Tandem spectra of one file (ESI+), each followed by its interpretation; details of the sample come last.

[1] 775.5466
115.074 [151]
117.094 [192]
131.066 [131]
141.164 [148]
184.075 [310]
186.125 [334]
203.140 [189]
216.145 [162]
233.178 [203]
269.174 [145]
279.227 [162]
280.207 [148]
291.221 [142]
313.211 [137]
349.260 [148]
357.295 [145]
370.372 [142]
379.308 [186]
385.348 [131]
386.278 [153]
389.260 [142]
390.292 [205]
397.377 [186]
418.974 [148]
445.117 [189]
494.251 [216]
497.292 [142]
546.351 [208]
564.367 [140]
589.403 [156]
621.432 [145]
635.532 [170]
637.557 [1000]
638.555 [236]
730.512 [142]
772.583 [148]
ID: Best ion formula, uncertain: C45H77NO7P+. What was isolated is the M+1 isotope of that ion. (p = 0.51). RT = 10.1 min

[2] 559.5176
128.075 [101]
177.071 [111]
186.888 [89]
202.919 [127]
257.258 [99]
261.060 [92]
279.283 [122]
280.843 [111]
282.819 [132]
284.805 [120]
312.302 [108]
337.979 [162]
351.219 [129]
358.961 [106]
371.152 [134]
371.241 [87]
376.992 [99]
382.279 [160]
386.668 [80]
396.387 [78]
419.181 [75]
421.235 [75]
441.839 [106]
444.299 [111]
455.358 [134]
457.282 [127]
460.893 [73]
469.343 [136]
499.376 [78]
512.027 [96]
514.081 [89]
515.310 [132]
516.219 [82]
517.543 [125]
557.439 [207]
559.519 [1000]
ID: Best ion formula, uncertain: C34H68N2NaO2+. This ion alone may not settle the call. RT = 10.6 min

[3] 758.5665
86.096 [65] (C5H12N+)
146.981 [107]
149.194 [78]
158.962 [65]
183.913 [63]
184.074 [1000] (C5H15NO4P+)
186.068 [78]
200.948 [62]
216.922 [127]
218.919 [98]
225.900 [66]
226.950 [250]
233.185 [59]
242.286 [100]
246.230 [67]
298.038 [70]
298.986 [64]
352.804 [59]
352.897 [119]
362.918 [65]
420.978 [68]
427.435 [65]
430.923 [85]
551.505 [62] (C35H67O4+)
554.850 [58]
557.757 [66]
573.489 [124] (C37H65O4+ (C5H16NO4P lost))
614.657 [79]
689.518 [66]
697.565 [63]
698.479 [80]
717.453 [81]
756.477 [66]
756.552 [101]
756.987 [120]
758.569 [147] (C42H81NO8P+ precursor)
ID: Likely formula C42H80NO8P ([M+H]+, ion C42H81NO8P+). (p = 0.75). RT = 13.2 min

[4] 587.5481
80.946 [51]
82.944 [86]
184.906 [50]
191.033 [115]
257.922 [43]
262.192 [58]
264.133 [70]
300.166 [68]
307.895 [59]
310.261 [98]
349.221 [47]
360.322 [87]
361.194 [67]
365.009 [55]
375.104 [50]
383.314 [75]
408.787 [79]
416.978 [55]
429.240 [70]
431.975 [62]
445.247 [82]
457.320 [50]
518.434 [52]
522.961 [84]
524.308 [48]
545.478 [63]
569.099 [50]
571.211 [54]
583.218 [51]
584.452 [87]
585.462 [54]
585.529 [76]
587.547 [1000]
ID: Best ion formula, uncertain: C36H72N2NaO2+. This ion alone may not settle the call. RT = 10.6 min

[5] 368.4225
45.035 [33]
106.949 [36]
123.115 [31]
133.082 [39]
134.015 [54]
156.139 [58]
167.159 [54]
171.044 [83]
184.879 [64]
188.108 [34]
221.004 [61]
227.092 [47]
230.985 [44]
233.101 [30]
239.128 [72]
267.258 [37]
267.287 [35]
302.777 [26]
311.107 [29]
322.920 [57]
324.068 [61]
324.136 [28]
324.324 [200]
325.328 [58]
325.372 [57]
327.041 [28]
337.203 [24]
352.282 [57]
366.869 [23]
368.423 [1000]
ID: Best ion formula, uncertain: C25H54N+. A better scan would help confirm this. RT = 12.9 min

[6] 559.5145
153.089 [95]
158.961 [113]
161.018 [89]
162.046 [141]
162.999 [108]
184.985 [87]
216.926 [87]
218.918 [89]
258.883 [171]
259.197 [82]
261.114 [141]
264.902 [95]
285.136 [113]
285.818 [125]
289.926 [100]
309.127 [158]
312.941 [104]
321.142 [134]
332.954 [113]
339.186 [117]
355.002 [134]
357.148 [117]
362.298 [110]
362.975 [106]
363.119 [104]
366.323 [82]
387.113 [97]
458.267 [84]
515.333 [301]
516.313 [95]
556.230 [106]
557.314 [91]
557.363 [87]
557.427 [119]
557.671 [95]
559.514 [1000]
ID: Best ion formula, uncertain: C34H68N2NaO2+. This ion alone may not settle the call. RT = 11.3 min

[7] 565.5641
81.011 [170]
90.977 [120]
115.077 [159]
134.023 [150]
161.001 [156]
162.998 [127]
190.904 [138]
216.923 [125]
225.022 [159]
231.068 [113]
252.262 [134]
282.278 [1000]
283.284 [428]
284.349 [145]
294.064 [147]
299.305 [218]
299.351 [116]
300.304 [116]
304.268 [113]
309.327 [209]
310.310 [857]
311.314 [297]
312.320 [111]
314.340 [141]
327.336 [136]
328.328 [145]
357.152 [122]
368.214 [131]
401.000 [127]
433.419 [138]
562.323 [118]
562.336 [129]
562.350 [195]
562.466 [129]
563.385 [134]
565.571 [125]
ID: Ion formula C36H73N2O2+; adduct and structure open. A better scan would help confirm this. Much of the strong signal is not assigned to this ion. RT = 10.8 min

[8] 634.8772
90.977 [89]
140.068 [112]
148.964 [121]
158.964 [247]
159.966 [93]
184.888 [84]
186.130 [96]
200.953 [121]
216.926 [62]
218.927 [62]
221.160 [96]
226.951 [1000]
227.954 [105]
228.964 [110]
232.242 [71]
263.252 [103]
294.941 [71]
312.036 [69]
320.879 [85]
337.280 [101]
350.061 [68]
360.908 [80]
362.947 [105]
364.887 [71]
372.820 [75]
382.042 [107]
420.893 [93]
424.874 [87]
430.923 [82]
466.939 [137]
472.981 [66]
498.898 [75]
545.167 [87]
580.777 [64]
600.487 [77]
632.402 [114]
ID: Reads as inorganic or metal-containing ion. (p = 0.65). RT = 13.2 min

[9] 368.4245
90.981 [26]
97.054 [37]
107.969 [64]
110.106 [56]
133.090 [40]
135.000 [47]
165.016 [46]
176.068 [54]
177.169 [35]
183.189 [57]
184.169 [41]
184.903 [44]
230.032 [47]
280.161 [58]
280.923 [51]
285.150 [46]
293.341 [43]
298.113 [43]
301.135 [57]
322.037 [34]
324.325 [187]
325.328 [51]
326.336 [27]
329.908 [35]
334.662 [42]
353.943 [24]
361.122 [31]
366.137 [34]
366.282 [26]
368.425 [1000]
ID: Best ion formula, uncertain: C25H54N+. RT = 12.4 min

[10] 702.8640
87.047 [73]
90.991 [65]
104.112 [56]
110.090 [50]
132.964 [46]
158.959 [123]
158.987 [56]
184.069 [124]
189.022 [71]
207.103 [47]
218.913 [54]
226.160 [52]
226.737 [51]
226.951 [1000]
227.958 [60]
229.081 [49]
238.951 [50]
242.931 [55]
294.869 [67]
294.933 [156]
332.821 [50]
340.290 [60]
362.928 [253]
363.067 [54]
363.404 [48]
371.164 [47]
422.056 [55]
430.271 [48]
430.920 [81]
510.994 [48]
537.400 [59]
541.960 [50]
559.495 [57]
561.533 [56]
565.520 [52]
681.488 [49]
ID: Likely salt cluster ion: C10H6O16F6Na9+. A better scan would help confirm this. (p = 0.89). RT = 13.2 min

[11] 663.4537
141.166 [75]
176.081 [76]
200.120 [76]
221.086 [61]
234.182 [83]
263.100 [61]
265.045 [80]
280.031 [66]
284.821 [74]
359.027 [60]
361.342 [61]
363.158 [70]
383.134 [93]
386.172 [59]
395.972 [81]
429.002 [85]
435.287 [90]
439.202 [116] (C26H32O4P+)
440.197 [86]
441.192 [59]
493.973 [69]
495.266 [1000] (C30H40O4P+ (C12H24 lost))
496.268 [362]
496.367 [83]
498.325 [70]
551.327 [464] (C34H48O4P+ (C8H16 lost))
551.401 [68]
552.332 [184]
553.339 [85]
592.491 [63]
607.386 [511]
608.392 [244]
660.446 [138]
660.548 [61]
661.454 [66]
663.452 [165] (C42H64O4P+ precursor)
ID: [M+H]+ of C42H63O4P; best candidate, uncertain: Tris(2,4-di-tert-butylphenyl)phosphate, CC(C)(C)c1ccc(OP(=O)(Oc2ccc(C(C)(C)C)cc2C(C)(C)C)Oc2ccc(C(C)(C)C)cc2C(C)(C)C)c(C(C)(C)C)c1. (p = 0.60). RT = 10.2 min.
Candidates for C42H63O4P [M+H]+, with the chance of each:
  Tris(2,4-di-tert-butylphenyl)phosphate, CC(C)(C)c1ccc(OP(=O)(Oc2ccc(C(C)(C)C)cc2C(C)(C)C)Oc2ccc(C(C)(C)C)cc2C(C)(C)C)c(C(C)(C)C)c1 (0.60)
  something else (0.40)

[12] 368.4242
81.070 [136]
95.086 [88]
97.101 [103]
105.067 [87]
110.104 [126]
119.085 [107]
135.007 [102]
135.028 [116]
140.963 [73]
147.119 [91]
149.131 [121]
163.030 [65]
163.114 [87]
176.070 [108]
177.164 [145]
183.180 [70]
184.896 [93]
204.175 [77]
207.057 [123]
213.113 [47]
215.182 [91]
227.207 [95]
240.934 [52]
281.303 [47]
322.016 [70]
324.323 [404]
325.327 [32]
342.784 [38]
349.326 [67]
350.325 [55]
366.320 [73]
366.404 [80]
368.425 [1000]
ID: Best ion formula, uncertain: C25H54N+. A better scan would help confirm this. RT = 11.9 min

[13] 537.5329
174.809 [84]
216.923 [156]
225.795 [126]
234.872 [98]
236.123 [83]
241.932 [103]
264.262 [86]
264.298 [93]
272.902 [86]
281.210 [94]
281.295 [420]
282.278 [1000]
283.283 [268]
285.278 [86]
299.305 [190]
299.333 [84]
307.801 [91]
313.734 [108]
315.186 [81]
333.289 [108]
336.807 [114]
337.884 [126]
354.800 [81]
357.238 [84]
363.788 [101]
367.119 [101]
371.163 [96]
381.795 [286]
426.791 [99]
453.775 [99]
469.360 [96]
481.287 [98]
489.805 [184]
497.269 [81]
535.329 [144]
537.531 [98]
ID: Best ion formula, uncertain: C34H69N2O2+. A better scan would help confirm this. Much of the strong signal is not assigned to this ion. RT = 10.6 min

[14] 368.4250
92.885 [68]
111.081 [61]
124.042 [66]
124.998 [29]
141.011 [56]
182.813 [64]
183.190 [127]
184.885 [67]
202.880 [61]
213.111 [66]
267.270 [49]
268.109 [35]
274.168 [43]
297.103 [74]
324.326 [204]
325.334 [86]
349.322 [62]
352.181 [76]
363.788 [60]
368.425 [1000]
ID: Best ion formula, uncertain: C25H54N+. A better scan would help confirm this. RT = 10.9 min

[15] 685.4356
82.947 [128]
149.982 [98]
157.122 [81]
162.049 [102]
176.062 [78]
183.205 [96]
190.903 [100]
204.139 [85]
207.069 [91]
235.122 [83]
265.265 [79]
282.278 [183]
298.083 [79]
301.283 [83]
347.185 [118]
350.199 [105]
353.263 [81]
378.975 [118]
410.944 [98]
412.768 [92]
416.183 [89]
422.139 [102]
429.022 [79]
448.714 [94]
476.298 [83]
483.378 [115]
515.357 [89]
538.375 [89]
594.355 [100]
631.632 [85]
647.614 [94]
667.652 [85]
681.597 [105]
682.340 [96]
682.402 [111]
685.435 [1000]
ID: Best ion formula, uncertain: C42H63NaO4P+. This ion alone may not settle the call. RT = 10.2 min

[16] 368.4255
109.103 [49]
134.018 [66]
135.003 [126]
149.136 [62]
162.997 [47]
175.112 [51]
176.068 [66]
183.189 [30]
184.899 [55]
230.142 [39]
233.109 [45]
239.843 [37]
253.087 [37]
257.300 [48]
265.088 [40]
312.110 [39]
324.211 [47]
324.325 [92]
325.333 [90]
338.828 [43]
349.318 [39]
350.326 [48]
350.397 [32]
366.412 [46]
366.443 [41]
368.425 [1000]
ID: Best ion formula, uncertain: C25H54N+. A better scan would help confirm this. RT = 11.4 min

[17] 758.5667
112.141 [31]
117.091 [33]
146.981 [31]
175.138 [37]
184.073 [1000] (C5H15NO4P+)
184.121 [36]
185.077 [108]
251.164 [35]
257.134 [34]
273.207 [33]
291.842 [52]
313.216 [33]
353.125 [37]
390.241 [37]
430.411 [33]
439.211 [30]
457.290 [31]
483.373 [37]
505.340 [40]
518.004 [30]
523.325 [37]
542.020 [39]
547.639 [35]
591.141 [32]
601.973 [41]
637.375 [49]
679.476 [32]
689.586 [33]
727.479 [52]
748.523 [37]
756.282 [32]
756.331 [31]
756.556 [56]
757.036 [32]
758.571 [66] (C42H81NO8P+ precursor)
ID: Likely formula C42H80NO8P ([M+H]+, ion C42H81NO8P+). (p = 0.86). RT = 9.8 min

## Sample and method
Sample origin: Mus musculus
Instrument: maXis
This injection: health: healthy; method: extraction ethanol-water (9:1); C18 positive ESI; genotype: specific pathogen free; sex: female; extract: ethanol-water (9:1)
Study: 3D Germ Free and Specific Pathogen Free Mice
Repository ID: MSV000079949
